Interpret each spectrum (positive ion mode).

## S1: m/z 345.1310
163.074(1000) [C10H11O2+ (C9H10O4 lost)];
179.071(228);
345.126(197);
105.030(165);
164.078(131);
149.058(112) [C9H9O2+ (C10H12O4 lost)];
106.036(76);
157.125(73);
223.115(57);
211.131(52)
Call: Likely formula C19H20O6 ([M+H]+, ion C19H21O6+). This scan alone may not settle the call. Observed at 4.3 min.

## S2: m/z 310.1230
166.955(1000) [C3H4O4PS+ (C9H21N lost)];
116.015(400) [C4H6NOS+ (C8H19O3P lost)];
100.020(357) [C4H6NS+];
310.123(347) [precursor];
118.031(286) [C4H8NOS+ (C8H17O3P lost)];
223.019(194);
254.060(183) [C8H17NO4PS+ (C4H8 lost)];
197.996(159) [C4H9NO4PS+ (C8H16 lost)];
279.080(135) [C11H20O4PS+ (CH5N lost)];
293.210(111)
Call: Likely formula C12H24NO4PS ([M+H]+, ion C12H25NO4PS+). Observed at 4.3 min.

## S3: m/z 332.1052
149.058(1000) [C9H9O2+ (C9H10ClNO lost)];
332.105(367) [precursor];
177.028(138);
150.062(87);
140.012(63);
105.032(46) [C7H5O+];
155.110(24)
Call: Ion formula probably C18H19ClNO3+. This scan alone may not settle the call. Observed at 4.3 min.

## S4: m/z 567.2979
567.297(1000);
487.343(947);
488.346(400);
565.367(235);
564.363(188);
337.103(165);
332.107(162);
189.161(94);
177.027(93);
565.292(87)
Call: Ion formula probably C30H47O8S+. This scan alone may not settle the call. Observed at 4.3 min.

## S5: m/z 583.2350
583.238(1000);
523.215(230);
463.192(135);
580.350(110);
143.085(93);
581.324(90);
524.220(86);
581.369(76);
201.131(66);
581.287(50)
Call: By mass alone: 143.085 C11H11+. No formula scored well. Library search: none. Observed at 4.3 min.

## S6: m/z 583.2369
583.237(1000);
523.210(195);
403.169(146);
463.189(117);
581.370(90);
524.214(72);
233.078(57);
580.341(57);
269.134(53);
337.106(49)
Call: Ion formula probably C28H39O13+. Observed at 4.4 min.

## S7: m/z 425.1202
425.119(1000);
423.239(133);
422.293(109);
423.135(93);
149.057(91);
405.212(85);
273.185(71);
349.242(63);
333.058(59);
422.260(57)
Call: Ion formula probably C21H22NaO8+. This scan alone may not settle the call. Observed at 4.4 min.

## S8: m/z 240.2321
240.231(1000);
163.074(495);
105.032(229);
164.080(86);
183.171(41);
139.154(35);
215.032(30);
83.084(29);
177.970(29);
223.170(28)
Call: Ion formula probably C15H30NO+. May be an in-source fragment. Observed at 4.5 min.

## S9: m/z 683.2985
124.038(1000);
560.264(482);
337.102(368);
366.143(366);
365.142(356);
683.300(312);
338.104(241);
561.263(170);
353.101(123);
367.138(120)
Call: No formula scored well. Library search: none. Observed at 4.5 min.

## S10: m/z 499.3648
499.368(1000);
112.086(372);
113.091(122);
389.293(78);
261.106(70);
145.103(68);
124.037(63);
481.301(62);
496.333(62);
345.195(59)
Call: By mass alone: 112.086 C5H10N3+. No formula scored well. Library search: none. Observed at 4.5 min.

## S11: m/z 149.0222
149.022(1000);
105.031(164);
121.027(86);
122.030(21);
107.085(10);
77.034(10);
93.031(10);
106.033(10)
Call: Ion formula C8H5O3+; adduct and structure open. This scan alone may not settle the call. Observed at 4.5 min.

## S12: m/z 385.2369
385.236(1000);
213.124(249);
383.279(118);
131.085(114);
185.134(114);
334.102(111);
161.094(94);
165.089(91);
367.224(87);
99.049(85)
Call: Ion formula C24H33O4+; adduct and structure open. Observed at 4.6 min.

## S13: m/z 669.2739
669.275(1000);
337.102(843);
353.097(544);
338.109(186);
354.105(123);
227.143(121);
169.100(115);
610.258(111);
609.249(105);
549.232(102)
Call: Losses from the precursor: C2H4O2 to 609.249. By mass alone: 169.100 C13H13+. No formula scored well. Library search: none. Observed at 4.6 min.

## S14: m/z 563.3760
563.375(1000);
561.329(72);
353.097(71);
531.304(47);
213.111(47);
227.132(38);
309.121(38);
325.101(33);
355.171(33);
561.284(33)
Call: Ion formula C27H56NaO10+; adduct and structure open. Another ion of the same compound would help confirm this. Observed at 4.6 min.

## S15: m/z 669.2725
669.273(1000) [precursor];
337.107(178);
609.256(171);
353.099(149);
227.139(85) [C14H20NaO+];
169.102(71);
610.254(56);
338.106(54);
489.208(49) [C24H34NaO9+ (C6H12O6 lost)];
549.234(48)
Call: Ion formula probably C30H46NaO15+. Observed at 4.6 min.

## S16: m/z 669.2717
669.271(1000) [precursor];
609.248(121) [C28H42NaO13+ (C2H4O2 lost)];
337.105(108) [C20H17O5+];
549.225(83) [C26H38NaO11+ (C4H8O4 lost)];
169.101(74) [C13H13+];
610.248(57);
353.101(56);
338.108(54);
353.074(51);
489.216(47) [C19H37O14+ (C11H9NaO lost)]
Call: Ion formula probably C30H46NaO15+. This scan alone may not settle the call. Observed at 4.6 min.

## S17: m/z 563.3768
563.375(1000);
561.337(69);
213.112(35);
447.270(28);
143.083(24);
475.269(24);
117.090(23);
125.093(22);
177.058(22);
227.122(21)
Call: Ion formula probably C27H56NaO10+. Another ion of the same compound would help confirm this. Observed at 4.6 min.

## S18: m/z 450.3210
414.299(1000) [C26H40NO3+ (2 H2O lost)];
415.300(335);
413.300(123);
432.312(97);
339.261(94);
177.127(93) [C12H17O+];
160.121(84);
201.160(84);
159.115(82) [C12H15+];
133.063(75) [C9H9O+]
Call: Likely formula C26H43NO5 ([M+H]+, ion C26H44NO5+). Class: Steroids and steroid derivatives. Observed at 4.6 min.
Candidates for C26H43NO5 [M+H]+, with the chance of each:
- glycodeoxycholic acid, CC(CCC(=O)NCC(=O)O)C1CCC2C3CCC4CC(O)CCC4(C)C3CC(O)C12C 0.30
- Glycohyodeoxycholic acid, CC(CCC(=O)NCC(=O)O)C1CCC2C3CC(O)C4CC(O)CCC4(C)C3CCC12C 0.06
- something else 0.64

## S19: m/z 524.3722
524.372(1000) [precursor];
506.362(532) [C33H48NO3+ (H2O lost)];
507.365(174);
508.374(36);
390.279(25) [C27H36NO+ (C6H14O3 lost)];
521.338(25);
338.120(24);
123.041(22);
437.295(19);
522.344(19)
Call: Ion formula probably C33H50NO4+. This scan alone may not settle the call. Observed at 4.6 min.

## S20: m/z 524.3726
524.373(1000) [precursor];
506.361(708) [C33H48NO3+ (H2O lost)];
507.370(257) [C33H49NO3+•];
508.369(68);
277.183(43);
390.278(39) [C27H36NO+ (C6H14O3 lost)];
509.363(38);
508.334(33);
437.299(28);
488.366(23)
Call: Ion formula probably C33H50NO4+. This scan alone may not settle the call. Observed at 4.6 min.

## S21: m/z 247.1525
89.022(1000) [C3H5O3+ (C9H18O2 lost)];
145.084(292) [C7H13O3+ (C5H10O2 lost)];
90.024(109);
85.041(84);
201.147(84) [C11H21O3+ (CH2O2 lost)];
117.022(77);
146.091(74);
135.031(67);
177.104(67);
163.096(64) [C7H15O4+ (C5H8O lost)]
Call: Likely formula C12H22O5 ([M+H]+, ion C12H23O5+). This scan alone may not settle the call. Observed at 4.6 min.
Candidates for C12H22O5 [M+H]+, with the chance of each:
- butyl 2-(2-butoxy-2-oxoethoxy)acetate, CCCCOC(=O)COCC(=O)OCCCC 0.28
- dibutyl (s)-malate, CCCCOC(=O)CC(O)C(=O)OCCCC 0.14
- something else 0.58

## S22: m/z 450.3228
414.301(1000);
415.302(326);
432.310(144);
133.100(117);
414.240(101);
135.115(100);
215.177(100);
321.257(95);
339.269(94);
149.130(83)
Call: Ion formula C26H44NO5+; adduct and structure open. This scan alone may not settle the call. Observed at 4.7 min.

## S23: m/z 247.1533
89.022(1000) [C3H5O3+ (C9H18O2 lost)];
173.084(260);
145.087(211);
135.028(166) [C4H7O5+ (C8H16 lost)];
117.016(163) [C4H5O4+ (C8H18O lost)];
107.034(60) [C3H7O4+ (C9H16O lost)];
191.093(43);
178.037(42);
247.155(38);
145.065(31)
Call: Likely formula C12H22O5 ([M+H]+, ion C12H23O5+). This scan alone may not settle the call. Observed at 4.7 min.
Candidates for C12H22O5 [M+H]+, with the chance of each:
- dibutyl (s)-malate, CCCCOC(=O)CC(O)C(=O)OCCCC 0.17
- butyl 2-(2-butoxy-2-oxoethoxy)acetate, CCCCOC(=O)COCC(=O)OCCCC 0.05
- something else 0.78

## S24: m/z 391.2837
373.273(1000) [C24H37O3+ (H2O lost)];
355.262(633) [C24H35O2+ (2 H2O lost)];
327.267(315) [C23H35O+ (CH2O2 + H2O lost)];
391.283(289) [precursor];
374.276(230);
337.251(171) [C24H33O+ (3 H2O lost)];
309.257(168) [C23H33+ (CH6O4 lost)];
356.264(128);
161.132(91) [C12H17+];
215.178(85) [C16H23+ (C8H16O4 lost)]
Call: [M+H]+ of C24H38O4; best candidate, uncertain: 12-Ketolithocholic acid, CC(CCC(=O)O)C1CCC2C3CCC4CC(O)CCC4(C)C3CC(=O)C12C. Class: Steroids and steroid derivatives. Observed at 4.7 min.
Candidates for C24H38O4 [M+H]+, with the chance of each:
- 12-Ketolithocholic acid, CC(CCC(=O)O)C1CCC2C3CCC4CC(O)CCC4(C)C3CC(=O)C12C 0.59
- CC(CCC(=O)O)C1CCC2C3CCC4CCCCC4(C)C3C(=O)C(O)C12C 0.07
- 3beta-Hydroxy-11-oxo-5beta-cholan-24-oic Acid, CC(CCC(=O)O)C1CCC2C3CCC4CC(O)CCC4(C)C3C(=O)CC12C 0.04
- 3a,7k-chenodeoxy-cholic-acid, CC(CCC(=O)O)C1CCC2C3C(=O)CC4CC(O)CCC4(C)C3CCC12C 0.04
- 7beta-Hydroxy-12-oxo-5beta-cholan-24-oic Acid, CC(CCC(=O)O)C1CCC2C3C(O)CC4CCCCC4(C)C3CC(=O)C12C 0.04
- something else 0.22

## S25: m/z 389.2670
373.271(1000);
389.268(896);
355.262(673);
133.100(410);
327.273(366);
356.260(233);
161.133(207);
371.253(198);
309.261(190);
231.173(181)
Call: Ion formula probably C24H37O4+. Observed at 4.8 min.

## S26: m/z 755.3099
755.310(1000) [precursor];
695.284(161) [C32H48NaO15+ (C2H4O2 lost)];
635.265(116);
696.296(69);
253.161(42);
169.101(39) [C13H13+];
575.245(30) [C28H40NaO11+ (C6H12O6 lost)];
313.185(29) [C13H29O8+];
580.023(28);
636.267(28)
Call: Ion formula C34H52NaO17+; adduct and structure open. This scan alone may not settle the call. Observed at 4.8 min.

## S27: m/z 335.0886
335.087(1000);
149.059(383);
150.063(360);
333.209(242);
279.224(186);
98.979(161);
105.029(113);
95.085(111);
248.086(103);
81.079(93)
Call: Ion formula probably C18H16NaO5+. Observed at 4.8 min.

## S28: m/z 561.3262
543.316(1000) [C28H47O10+ (H2O lost)];
227.126(847) [C12H19O4+];
401.215(830) [C20H33O8+ (C8H16O3 lost)];
373.222(668) [C19H33O7+ (C9H16O4 lost)];
213.111(636) [C11H17O4+];
387.235(552) [C20H35O7+ (C8H14O4 lost)];
189.111(501) [C9H17O4+];
525.303(497) [C28H45O9+ (2 H2O lost)];
369.227(426) [C20H33O6+ (C8H16O5 lost)];
125.096(417) [C8H13O+]
Call: Ion formula probably C28H49O11+. Observed at 4.8 min.

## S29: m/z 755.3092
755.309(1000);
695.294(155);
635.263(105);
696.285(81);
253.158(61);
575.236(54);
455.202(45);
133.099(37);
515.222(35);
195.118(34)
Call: Ion formula C34H52NaO17+; adduct and structure open. This scan alone may not settle the call. Observed at 4.8 min.

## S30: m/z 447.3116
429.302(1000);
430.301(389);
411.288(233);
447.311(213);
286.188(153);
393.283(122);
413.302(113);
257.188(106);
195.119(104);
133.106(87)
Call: Ion formula C27H43O5+; adduct and structure open. This scan alone may not settle the call. Observed at 4.8 min.

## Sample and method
Sample origin: Homo sapiens
Instrument: maXis
Material: feces
Project: Danone fermentation study
